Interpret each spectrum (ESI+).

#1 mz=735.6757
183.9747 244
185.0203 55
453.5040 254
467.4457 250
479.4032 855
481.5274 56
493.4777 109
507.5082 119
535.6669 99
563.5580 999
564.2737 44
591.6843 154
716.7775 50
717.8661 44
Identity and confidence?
Tentative composition C47H92O3P+. This scan alone may not settle the call. RT = 4210 s

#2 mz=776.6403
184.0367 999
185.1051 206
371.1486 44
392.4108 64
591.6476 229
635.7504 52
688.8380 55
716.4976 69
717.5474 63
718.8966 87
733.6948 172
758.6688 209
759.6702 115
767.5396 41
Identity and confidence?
Tentative composition C47H86NO7+. Confidence 0.56. RT = 4662 s.
Peaks:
m/z 184.0367 C8H8O5+•

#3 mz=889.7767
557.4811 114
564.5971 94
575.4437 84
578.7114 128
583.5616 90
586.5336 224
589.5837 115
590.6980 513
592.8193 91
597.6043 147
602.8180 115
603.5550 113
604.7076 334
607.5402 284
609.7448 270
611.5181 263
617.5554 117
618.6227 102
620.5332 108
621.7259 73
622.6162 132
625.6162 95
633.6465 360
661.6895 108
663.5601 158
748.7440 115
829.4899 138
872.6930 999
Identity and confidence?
Tentative composition C51H106N2O7P+. This scan alone may not settle the call. RT = 4185 s

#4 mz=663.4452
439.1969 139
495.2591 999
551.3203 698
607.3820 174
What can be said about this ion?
Losses from the precursor: C4H8 to 607.3820. Ranked ion formulas (unconfirmed): C38H63O9+ (100% of fragment height). Top candidate: [M+H]+ of C38H62O9. Assuming C38H63O9+: peaks explained: 607.3820 C34H55O9+, 551.3203 C30H47O9+, 495.2591 C26H39O9+, 439.1969 C22H31O9+. RT = 5401 s

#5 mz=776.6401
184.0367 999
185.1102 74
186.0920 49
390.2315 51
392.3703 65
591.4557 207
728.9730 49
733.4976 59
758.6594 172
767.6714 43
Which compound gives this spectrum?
Tentative composition C47H86NO7+. Confidence 0.56. RT = 4595 s.
Peaks:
m/z 186.0920 C12H12NO+
m/z 184.0367 C8H8O5+•

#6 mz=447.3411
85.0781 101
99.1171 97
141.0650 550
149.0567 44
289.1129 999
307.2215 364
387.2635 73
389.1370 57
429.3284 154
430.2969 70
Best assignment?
By mass alone: 141.0650 C6H9N2O2+, 99.1171 C7H15+. RT = 4953 s

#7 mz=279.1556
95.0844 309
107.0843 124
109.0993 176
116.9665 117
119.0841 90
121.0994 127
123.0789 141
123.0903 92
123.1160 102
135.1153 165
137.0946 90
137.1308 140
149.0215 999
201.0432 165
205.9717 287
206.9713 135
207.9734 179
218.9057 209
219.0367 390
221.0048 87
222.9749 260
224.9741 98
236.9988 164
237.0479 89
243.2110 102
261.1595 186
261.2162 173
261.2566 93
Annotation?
By mass alone: 123.1160 C9H15+. RT = 5323 s

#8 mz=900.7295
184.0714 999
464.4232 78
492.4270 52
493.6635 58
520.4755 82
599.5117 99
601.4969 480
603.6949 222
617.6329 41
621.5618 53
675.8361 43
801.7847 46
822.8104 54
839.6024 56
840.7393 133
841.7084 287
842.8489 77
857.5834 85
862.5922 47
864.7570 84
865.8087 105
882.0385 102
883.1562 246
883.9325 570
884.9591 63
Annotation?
Tentative composition C52H101NO8P+. What was isolated is the M+2 isotope of that ion. RT = 4764 s

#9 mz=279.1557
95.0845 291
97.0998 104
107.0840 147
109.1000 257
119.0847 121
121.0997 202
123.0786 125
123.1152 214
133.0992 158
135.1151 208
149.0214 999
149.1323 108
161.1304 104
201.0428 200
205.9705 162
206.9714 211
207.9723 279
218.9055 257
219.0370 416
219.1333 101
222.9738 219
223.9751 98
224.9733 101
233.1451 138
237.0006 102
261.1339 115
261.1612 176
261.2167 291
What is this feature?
Losses from the precursor: C2H4O2 to 219.1333. By mass alone: 149.1323 C11H17+. RT = 4719 s

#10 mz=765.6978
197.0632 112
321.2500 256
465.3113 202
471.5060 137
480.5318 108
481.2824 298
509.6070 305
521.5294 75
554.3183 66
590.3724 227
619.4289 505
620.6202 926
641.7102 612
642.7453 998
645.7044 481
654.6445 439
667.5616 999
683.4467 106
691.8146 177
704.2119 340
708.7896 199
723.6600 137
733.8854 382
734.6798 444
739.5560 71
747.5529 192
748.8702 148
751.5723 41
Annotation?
Tentative composition C48H93O6+. This ion alone may not settle the call. RT = 4159 s

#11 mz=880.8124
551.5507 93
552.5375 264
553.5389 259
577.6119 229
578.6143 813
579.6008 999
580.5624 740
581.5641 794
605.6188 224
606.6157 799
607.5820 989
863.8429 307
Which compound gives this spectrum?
Tentative composition C55H108NO6+. What was isolated is the M+2 isotope of that ion. RT = 4306 s

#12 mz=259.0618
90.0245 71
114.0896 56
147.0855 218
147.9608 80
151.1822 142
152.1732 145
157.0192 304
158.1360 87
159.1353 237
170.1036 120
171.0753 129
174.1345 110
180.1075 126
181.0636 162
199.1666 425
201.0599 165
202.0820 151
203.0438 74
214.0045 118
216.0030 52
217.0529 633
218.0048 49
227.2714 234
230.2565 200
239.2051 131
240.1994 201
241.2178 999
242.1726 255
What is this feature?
Losses from the precursor: C2H7N to 214.0045. RT = 5096 s

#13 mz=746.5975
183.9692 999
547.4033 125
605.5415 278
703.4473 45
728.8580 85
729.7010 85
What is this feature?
Ranked ion formulas (unconfirmed): C42H86NO5P2+ (47% of fragment height). RT = 5095 s

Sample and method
Species: Homo sapiens
Mass spectrometer: LTQ Orbitrap Velos
Study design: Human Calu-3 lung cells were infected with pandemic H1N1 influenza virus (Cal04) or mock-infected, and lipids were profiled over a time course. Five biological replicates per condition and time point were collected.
This injection: extract: MPLEx chloroform/methanol, organic phase (lipids); material: cultured lung cells, lipid extract; time: 24 h; treatment: mock infection; strain: Calu-3; method: lipidomics LC-MS/MS, positive mode, C18 column, LTQ Orbitrap Velos
Dataset: Human Calu-3 cell lipidome response to H1N1
